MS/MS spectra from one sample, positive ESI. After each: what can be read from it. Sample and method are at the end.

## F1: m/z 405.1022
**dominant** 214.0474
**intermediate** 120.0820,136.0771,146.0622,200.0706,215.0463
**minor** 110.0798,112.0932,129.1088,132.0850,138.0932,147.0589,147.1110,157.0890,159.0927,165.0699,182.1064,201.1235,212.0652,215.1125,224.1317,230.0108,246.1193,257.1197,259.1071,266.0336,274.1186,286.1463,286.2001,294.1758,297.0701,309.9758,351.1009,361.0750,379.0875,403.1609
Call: Low-mass fragments fit 136.0771 C8H10NO+, 120.0820 C8H10N+. Commonly read as 136.0771 (tyrosine immonium), 120.0820 (phenylalanine immonium), though other structures fit. Observed at 194 s.

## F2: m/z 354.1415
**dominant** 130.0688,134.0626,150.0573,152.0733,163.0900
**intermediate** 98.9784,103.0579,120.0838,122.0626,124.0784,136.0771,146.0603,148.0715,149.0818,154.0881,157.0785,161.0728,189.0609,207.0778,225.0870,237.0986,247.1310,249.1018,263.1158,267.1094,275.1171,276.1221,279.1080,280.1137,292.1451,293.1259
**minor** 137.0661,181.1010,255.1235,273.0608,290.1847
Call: Low-mass fragments fit 136.0771 C8H10NO+. Commonly read as 136.0771 (tyrosine immonium), though other structures fit. Observed at 198 s.

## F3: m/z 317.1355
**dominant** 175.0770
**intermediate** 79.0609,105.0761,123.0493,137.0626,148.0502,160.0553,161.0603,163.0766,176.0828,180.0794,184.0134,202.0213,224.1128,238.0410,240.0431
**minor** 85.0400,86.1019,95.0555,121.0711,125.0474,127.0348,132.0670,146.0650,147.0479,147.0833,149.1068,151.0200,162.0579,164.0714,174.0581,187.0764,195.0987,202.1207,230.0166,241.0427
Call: Likely formula C18H20O5 ([M+H]+, ion C18H21O5+). Observed at 195 s.

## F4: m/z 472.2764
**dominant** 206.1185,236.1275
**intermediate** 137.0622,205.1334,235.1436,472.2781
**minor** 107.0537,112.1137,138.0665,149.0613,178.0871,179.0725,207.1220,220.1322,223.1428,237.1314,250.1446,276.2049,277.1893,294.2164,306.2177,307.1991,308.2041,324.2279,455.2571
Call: Tentative composition C26H38N3O5+. Observed at 209 s.
Assigned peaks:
  205.1334 C12H17N2O+
  206.1185 C12H16NO2+
  220.1322 C13H18NO2+
  235.1436 C13H19N2O2+
  236.1275 C13H18NO3+
  306.2177 C17H28N3O2+
  324.2279 C17H30N3O3+
  455.2571 C26H35N2O5+ loss of NH3
  472.2781 precursor
Candidates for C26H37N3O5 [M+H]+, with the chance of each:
  COc1cc(CCC(=O)NCCCN(CCCCN)C(=O)CCc2ccc(O)cc2)ccc1O (in silico), p=7%
  COc1cc(CCC(=O)NCCCCNCCCNC(=O)CCc2ccc(O)cc2)ccc1O (in silico), p=3%
  not listed, p=90%

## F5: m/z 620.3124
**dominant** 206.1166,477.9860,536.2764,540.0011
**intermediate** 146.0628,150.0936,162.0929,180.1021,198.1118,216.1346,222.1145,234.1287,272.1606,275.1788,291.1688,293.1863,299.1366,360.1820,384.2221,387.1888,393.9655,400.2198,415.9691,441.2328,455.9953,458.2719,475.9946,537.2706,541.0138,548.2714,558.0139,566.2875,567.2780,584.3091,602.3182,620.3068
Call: Tentative composition C25H50NO16+. This spectrum alone may not be enough to confirm it. Some main peaks are unassigned, so the spectrum may be mixed. Observed at 194 s.

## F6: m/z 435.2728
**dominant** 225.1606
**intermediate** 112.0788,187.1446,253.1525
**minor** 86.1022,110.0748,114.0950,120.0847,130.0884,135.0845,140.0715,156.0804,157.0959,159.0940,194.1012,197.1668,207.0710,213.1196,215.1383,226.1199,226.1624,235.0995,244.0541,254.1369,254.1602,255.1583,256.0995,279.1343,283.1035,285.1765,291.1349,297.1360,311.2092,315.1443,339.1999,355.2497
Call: Tentative composition C26H35N4O2+. Observed at 208 s.
Assigned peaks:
  156.0804 C11H10N+
  187.1446 C9H19N2O2+
  225.1606 C12H21N2O2+

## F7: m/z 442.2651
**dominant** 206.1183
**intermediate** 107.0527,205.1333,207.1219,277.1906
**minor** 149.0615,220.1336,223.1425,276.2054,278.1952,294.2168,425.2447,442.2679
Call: Likely formula C25H35N3O4 ([M+H]+, ion C25H36N3O4+). Likely class: Phenols. Observed at 205 s.
Assigned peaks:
  205.1333 C12H17N2O+
  206.1183 C12H16NO2+
  220.1336 C13H18NO2+
  277.1906 C16H25N2O2+
  294.2168 C16H28N3O2+
  425.2447 C25H33N2O4+ loss of NH3
  442.2679 precursor
Candidates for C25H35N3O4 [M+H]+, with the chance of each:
  NCCCCN(CCCNC(=O)CCc1ccc(O)cc1)C(=O)CCc1ccc(O)cc1 (in silico), p=11%
  O=C(CCc1ccc(O)cc1)NCCCCNCCCNC(=O)CCc1ccc(O)cc1 (in silico), p=5%
  not listed, p=84%

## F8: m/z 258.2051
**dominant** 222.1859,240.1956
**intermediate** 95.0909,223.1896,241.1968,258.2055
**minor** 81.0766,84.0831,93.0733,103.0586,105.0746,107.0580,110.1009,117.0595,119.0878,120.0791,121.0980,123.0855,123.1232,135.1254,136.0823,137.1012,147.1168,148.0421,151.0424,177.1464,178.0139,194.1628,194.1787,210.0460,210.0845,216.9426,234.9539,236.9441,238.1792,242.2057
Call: The ion is C14H28NO3+. This scan alone may not settle the call. Observed at 199 s.
Assigned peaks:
  222.1859 C14H24NO+ loss of 2 H2O
  240.1956 C14H26NO2+ loss of H2O
  258.2055 precursor

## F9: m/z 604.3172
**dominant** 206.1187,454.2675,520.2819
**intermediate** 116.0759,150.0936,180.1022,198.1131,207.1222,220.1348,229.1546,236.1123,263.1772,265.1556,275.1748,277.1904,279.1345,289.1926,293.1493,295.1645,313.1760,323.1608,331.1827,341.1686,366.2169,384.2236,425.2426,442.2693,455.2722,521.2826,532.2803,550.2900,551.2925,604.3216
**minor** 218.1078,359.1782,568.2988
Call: Losses from the precursor: 3 H2O to 550.2900, C6H10O5 to 442.2693. Observed at 205 s.

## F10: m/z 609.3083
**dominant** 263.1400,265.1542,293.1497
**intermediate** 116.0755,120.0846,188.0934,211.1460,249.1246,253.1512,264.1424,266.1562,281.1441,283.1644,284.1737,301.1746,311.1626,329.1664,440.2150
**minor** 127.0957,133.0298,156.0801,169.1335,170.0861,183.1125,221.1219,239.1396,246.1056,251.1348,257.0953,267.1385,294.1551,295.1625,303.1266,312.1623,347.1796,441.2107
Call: Tentative composition C29H45N4O10+. Observed at 209 s.
Assigned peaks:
  133.0298 C8H5O2+
  156.0801 C11H10N+
  169.1335 C9H17N2O+
  183.1125 C9H15N2O2+
  188.0934 C8H14NO4+
  211.1460 C11H19N2O2+
  239.1396 C12H19N2O3+
  249.1246 C13H17N2O3+
  251.1348 C8H19N4O5+
  253.1512 C8H21N4O5+
  257.0953 C19H13O+
  263.1400 C14H19N2O3+
  265.1542 C14H21N2O3+
  267.1385 C18H19O2+
  281.1441 C9H21N4O6+
  283.1644 C14H23N2O4+
  284.1737 C14H24N2O4+•
  293.1497 C15H21N2O4+
  295.1625 C10H23N4O6+
  441.2107 C22H33O9+

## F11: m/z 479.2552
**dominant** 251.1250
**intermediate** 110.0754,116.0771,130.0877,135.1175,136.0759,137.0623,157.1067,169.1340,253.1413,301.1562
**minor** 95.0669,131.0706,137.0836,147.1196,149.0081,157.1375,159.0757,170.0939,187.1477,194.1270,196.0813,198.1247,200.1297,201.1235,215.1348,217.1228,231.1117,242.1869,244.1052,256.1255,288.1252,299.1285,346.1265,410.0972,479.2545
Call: Low-mass fragments fit 135.1175 C10H15+, 130.0877 C6H12NO2+. Observed at 199 s.

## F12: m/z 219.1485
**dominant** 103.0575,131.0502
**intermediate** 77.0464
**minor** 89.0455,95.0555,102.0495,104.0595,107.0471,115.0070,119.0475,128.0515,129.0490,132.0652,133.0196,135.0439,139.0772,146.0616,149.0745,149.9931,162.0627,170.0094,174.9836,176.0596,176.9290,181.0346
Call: Tentative composition C13H19N2O+. This spectrum alone may not be enough to confirm it. Some main peaks are unassigned, so the spectrum may be mixed. Observed at 200 s.

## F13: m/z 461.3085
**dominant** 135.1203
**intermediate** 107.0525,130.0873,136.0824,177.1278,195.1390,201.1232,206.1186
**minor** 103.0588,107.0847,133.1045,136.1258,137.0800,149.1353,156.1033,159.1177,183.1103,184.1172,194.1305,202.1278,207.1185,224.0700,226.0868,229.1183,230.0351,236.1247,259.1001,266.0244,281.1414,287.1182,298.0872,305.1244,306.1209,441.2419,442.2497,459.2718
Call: Low-mass fragments fit 159.1177 C12H15+, 156.1033 C8H14NO2+, 130.0873 C6H12NO2+. Observed at 200 s.

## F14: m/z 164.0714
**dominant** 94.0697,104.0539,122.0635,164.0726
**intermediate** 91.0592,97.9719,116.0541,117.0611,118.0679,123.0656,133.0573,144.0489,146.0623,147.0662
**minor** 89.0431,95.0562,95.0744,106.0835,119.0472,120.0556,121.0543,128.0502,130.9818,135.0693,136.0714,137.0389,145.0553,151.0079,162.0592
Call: Losses from the precursor: H2O to 146.0623, CH2O2 to 118.0679. Observed at 199 s.

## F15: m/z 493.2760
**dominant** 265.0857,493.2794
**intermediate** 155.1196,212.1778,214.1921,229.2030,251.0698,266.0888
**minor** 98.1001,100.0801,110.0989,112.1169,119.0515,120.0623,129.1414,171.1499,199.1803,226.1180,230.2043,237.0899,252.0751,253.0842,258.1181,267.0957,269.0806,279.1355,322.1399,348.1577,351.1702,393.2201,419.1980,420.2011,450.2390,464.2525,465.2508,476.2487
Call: Tentatively O=C1C2c3cc(ccc3OC2c2ccc(O)cc2)C2CC(O)=NCCCN1CCCCNCCCN2 or a related isomer (C28H36N4O4, [M+H]+). Observed at 201 s.
Assigned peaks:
  199.1803 C11H23N2O+
  214.1921 C11H24N3O+
  229.2030 C11H25N4O+
  251.0698 C16H11O3+
  265.0857 C17H13O3+
  348.1577 C22H22NO3+
  419.1980 C25H27N2O4+ loss of C3H10N2
  450.2390 C26H32N3O4+ loss of C2H5N
  464.2525 C27H34N3O4+ loss of CH3N
  493.2794 precursor
Candidates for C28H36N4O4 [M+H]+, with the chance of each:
  O=C1C2c3cc(ccc3OC2c2ccc(O)cc2)C2CC(O)=NCCCN1CCCCNCCCN2, p=35%
  O=C1CC2NCCCNCCCCN(CCCN1)C(=O)C=Cc1ccc(O)c(c1)Oc1ccc2cc1, p=12%
  O=C1CC2NCCCNCCCCN(CCCN1)C(=O)C1c3c(cccc32)OC1c1ccc(O)cc1, p=11%
  O=C1CC2NCCCCNCCCN(CCCN1)C(=O)C1c3cc2ccc3OC1c1ccc(O)cc1, p=6%
  not listed, p=36%

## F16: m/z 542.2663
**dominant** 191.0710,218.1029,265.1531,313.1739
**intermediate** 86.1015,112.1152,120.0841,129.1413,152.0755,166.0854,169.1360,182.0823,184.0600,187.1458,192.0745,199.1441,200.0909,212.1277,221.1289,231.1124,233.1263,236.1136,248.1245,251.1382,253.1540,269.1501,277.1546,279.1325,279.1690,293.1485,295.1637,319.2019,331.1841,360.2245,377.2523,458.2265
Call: Likely formula C25H39N3O10 ([M+H]+, ion C25H40N3O10+). Observed at 203 s.
Assigned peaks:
  166.0854 C9H12NO2+
  182.0823 C9H12NO3+
  184.0600 C8H10NO4+
  187.1458 C9H19N2O2+
  191.0710 C11H11O3+
  199.1441 C10H19N2O2+
  200.0909 C9H14NO4+
  212.1277 C11H18NO3+
  218.1029 C9H16NO5+
  221.1289 C12H17N2O2+
  231.1124 C13H15N2O2+
  236.1136 C9H18NO6+
  248.1245 C9H18N3O5+
  251.1382 C13H19N2O3+
  253.1540 C13H21N2O3+
  269.1501 C13H21N2O4+
  277.1546 C15H21N2O3+
  279.1325 C14H19N2O4+
  279.1690 C15H23N2O3+
  293.1485 C15H21N2O4+
  319.2019 C18H27N2O3+
  377.2523 C19H37O7+
Candidates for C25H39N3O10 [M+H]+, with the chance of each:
  CC(C)CC(NC(=O)C(NCC(=O)C(O)C(O)C(O)CO)C(C)O)C(=O)NC(Cc1ccccc1)C(=O)O (in silico), p=11%
  CCC(C)C(NC(=O)C(NCC(=O)C(O)C(O)C(O)CO)C(C)O)C(=O)NC(Cc1ccccc1)C(=O)O (in silico), p=7%
  not listed, p=82%

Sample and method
Source: Mus musculus
Mass spectrometer: maXis 4G
Study design: Mice were gavaged with vehicle or bile acids (glycocholic, taurocholic, a mix of novel phenylalanocholic, leucocholic and tyrosocholic acids, and PLT). Feces, blood and gut and liver tissues were sampled to follow bile acid metabolism and distribution.
Sample metadata: treatment: phenylalanocholic, leucocholic and tyrosocholic acid gavage; time: time point 2; material: feces; extract: methanol-water (7:3)
Title: Bile acids gavage experiment
